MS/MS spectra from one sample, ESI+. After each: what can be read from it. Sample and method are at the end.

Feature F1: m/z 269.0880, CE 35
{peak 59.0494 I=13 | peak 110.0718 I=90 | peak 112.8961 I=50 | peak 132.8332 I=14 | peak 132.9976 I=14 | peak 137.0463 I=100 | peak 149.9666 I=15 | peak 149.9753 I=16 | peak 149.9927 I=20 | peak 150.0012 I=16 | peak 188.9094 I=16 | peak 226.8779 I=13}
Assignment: [M+H]+ of C10H12N4O5; best candidate, uncertain: Inosine, O=c1nc[nH]c2c1ncn2C1OC(CO)C(O)C1O. Estimated probability 0.58. The spectrum may be mixed. Retention 322 s.
Assigned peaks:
137.0463 = C5H5N4O+
110.0718 = C5H8N3+
59.0494 = C3H7O+
Candidates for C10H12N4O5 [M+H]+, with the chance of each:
Inosine, O=c1nc[nH]c2c1ncn2C1OC(CO)C(O)C1O, p=0.58
Allopurinol riboside, OCC1OC(n2ncc3c(O)ncnc32)C(O)C1O, p=0.15
other, p=0.27

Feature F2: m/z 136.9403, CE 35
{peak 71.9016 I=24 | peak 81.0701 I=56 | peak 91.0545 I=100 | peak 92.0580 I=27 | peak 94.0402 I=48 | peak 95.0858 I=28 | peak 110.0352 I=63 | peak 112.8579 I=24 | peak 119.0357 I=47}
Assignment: No formula scored well. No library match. Retention 332 s.

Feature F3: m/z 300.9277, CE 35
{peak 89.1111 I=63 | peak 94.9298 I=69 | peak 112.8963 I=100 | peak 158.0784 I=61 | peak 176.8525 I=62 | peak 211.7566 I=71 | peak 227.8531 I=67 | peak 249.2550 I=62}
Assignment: Reads as inorganic or metal-containing ion. Estimated probability 0.65. The spectrum may be mixed. Retention 347 s.

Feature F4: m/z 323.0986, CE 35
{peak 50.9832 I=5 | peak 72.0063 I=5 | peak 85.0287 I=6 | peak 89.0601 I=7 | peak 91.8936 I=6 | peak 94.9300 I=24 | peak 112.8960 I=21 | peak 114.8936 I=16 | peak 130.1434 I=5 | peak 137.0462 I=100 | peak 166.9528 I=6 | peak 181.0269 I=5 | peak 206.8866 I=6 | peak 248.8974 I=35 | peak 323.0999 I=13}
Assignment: No formula scored well. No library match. The spectrum may be mixed. Retention 349 s.

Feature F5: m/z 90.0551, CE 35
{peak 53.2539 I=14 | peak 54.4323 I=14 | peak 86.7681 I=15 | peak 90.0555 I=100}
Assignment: Tentative composition C3H8NO2+. Possibly formed in the source. Retention 360 s.

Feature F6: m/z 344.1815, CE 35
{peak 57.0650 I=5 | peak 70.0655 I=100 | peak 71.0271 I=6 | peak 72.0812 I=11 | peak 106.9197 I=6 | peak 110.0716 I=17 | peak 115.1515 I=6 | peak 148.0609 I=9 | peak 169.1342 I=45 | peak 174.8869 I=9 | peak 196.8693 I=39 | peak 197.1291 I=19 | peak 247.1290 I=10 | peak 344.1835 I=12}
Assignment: [M+H]+ of C15H25N3O6; probably Pro-Val-Glu, CC(C)C(NC(=O)C1CCCN1)C(=O)NC(CCC(=O)O)C(=O)O or a near isomer. Estimated probability 0.70. Retention 366 s.
Assigned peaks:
344.1835 = precursor
247.1290 = C10H19N2O5+
197.1291 = C10H17N2O2+
169.1342 = C9H17N2O+
148.0609 = C5H10NO4+
110.0716 = C5H8N3+
72.0812 = C4H10N+
70.0655 = C4H8N+
Candidates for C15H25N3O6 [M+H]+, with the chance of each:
Pro-Val-Glu, CC(C)C(NC(=O)C1CCCN1)C(=O)NC(CCC(=O)O)C(=O)O, p=0.70
other, p=0.30

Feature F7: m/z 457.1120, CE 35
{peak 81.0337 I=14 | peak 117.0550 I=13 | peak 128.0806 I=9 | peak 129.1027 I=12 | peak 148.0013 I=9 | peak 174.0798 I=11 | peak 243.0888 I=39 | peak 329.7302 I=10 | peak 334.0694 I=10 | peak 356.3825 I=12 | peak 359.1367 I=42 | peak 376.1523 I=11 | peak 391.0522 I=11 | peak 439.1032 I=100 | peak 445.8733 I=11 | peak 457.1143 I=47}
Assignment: [M+H]+ of C17H21N4O9P, probably flavin mononucleotide, Cc1cc2nc3c(O)nc(=O)nc-3n(CC(O)C(O)C(O)COP(=O)(O)O)c2cc1C. Class: Pteridines and derivatives. Estimated probability 0.70. Retention 367 s.
Assigned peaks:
457.1143 = precursor
439.1032 = C17H20N4O8P+
359.1367 = C17H19N4O5+ (*CC(O)C(O)C(O)Cn1c2nc(=O)nc(O)c-2nc2cc(C)c(C)cc21)
243.0888 = C12H11N4O2+ (*n1c2nc(=O)nc(O)c-2nc2cc(C)c(C)cc21)
129.1027 = C6H13N2O+
117.0550 = C5H9O3+
81.0337 = C5H5O+
Candidates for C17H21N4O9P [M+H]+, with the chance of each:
flavin mononucleotide, Cc1cc2nc3c(O)nc(=O)nc-3n(CC(O)C(O)C(O)COP(=O)(O)O)c2cc1C, p=0.70
Cc1cc2nc3c(=O)[nH]c(=O)nc-3n(CC(O)C(OP(=O)(O)O)C(O)CO)c2cc1C, p=0.08
Cc1cc2nc3c(=O)[nH]c(=O)nc-3n(CC(O)C(O)C(CO)OP(=O)(O)O)c2cc1C, p=0.06
Cc1ccc2c(nc3c(=O)[nH]c(=O)nc-3n2CC(O)C(O)C(O)COP(=O)(O)O)c1C, p=0.04
Cc1cc2nc3c(=O)n(P(=O)(O)O)c(=O)nc-3n(CC(O)C(O)C(O)CO)c2cc1C, p=0.04
other, p=0.08

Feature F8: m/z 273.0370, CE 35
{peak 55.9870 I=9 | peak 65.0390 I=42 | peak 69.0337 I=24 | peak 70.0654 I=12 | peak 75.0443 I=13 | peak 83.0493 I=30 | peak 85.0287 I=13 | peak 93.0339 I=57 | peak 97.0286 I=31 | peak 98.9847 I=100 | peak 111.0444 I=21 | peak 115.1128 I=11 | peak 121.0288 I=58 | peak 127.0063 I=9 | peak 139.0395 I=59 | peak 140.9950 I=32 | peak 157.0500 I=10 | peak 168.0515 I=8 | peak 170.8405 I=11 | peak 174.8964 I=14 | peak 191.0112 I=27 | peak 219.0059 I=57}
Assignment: Mass differences fit 3 H2O to 219.0059, C5H8O4 to 140.9950. No formula scored well. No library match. Retention 380 s.

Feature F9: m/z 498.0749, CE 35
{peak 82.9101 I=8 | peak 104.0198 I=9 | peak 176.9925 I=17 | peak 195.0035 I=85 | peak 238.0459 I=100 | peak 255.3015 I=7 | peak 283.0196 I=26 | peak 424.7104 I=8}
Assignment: No formula scored well. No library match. Retention 386 s.

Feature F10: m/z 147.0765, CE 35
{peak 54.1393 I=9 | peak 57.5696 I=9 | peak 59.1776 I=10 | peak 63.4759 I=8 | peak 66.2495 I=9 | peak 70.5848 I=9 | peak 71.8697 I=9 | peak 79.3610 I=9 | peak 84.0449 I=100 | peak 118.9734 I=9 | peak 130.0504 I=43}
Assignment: Composition C5H11N2O3+; not identified further. Possibly formed in the source. Estimated probability 1.00. Retention 388 s.
Assigned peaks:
130.0504 = C5H8NO3+
84.0449 = C4H6NO+

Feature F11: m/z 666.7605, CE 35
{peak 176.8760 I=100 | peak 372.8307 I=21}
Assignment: Reads as inorganic or metal-containing ion. Estimated probability 0.80. Retention 427 s.

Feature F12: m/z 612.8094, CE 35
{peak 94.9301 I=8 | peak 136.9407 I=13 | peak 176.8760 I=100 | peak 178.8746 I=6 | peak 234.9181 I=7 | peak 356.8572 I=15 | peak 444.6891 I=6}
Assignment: Reads as inorganic or metal-containing ion. Estimated probability 0.80. Retention 429 s.

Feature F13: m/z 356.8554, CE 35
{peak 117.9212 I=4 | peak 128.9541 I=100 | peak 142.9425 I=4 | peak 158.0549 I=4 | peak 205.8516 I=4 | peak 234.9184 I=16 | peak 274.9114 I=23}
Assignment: Reads as inorganic or metal-containing ion. Estimated probability 0.80. Retention 432 s.

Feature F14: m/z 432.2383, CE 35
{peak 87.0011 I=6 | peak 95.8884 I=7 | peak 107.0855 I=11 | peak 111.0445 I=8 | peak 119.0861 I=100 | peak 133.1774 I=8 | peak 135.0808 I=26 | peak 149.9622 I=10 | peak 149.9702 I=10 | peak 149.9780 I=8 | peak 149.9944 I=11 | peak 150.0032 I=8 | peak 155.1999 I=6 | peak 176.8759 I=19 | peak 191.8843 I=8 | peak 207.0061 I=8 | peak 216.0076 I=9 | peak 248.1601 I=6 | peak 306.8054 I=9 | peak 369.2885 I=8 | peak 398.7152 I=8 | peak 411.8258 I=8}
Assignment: Tentative composition C24H34NO6+. Another ion of the same compound would help confirm this. Estimated probability 0.73. Retention 501 s.
Assigned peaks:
150.0032 = C3H4NO6+
135.0808 = C9H11O+
119.0861 = C9H11+
111.0445 = C6H7O2+
107.0855 = C8H11+

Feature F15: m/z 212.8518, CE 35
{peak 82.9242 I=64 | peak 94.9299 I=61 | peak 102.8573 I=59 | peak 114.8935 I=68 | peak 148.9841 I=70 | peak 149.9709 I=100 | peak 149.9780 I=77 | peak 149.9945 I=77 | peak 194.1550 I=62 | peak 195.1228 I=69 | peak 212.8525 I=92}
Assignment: Reads as inorganic or metal-containing ion. Estimated probability 0.65. Retention 574 s.

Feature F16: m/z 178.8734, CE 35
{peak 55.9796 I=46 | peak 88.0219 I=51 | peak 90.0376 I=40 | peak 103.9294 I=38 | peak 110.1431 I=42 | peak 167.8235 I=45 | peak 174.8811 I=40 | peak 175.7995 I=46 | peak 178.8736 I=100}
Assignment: Reads as inorganic or metal-containing ion. Estimated probability 0.65. Retention 587 s.

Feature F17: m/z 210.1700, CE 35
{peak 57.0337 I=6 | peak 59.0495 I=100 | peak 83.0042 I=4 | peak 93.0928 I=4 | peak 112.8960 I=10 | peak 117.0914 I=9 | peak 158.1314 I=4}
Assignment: Tentative composition C9H24NO4+. Estimated probability 0.62. Retention 611 s.
Assigned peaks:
117.0914 = C6H13O2+
59.0495 = C3H7O+
57.0337 = C3H5O+

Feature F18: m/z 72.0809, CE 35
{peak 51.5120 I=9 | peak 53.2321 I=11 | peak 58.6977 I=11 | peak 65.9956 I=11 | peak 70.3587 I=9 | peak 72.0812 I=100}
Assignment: Tentative composition C4H10N+. Another ion of the same compound would help confirm this. Retention 723 s.

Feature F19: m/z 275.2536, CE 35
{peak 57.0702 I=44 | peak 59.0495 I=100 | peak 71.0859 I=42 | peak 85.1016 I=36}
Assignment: No formula scored well. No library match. Retention 1026 s.

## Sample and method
Organism or sample type: Vibrio cholerae
Mass spectrometer: Thermo Fusion Orbitrap
Study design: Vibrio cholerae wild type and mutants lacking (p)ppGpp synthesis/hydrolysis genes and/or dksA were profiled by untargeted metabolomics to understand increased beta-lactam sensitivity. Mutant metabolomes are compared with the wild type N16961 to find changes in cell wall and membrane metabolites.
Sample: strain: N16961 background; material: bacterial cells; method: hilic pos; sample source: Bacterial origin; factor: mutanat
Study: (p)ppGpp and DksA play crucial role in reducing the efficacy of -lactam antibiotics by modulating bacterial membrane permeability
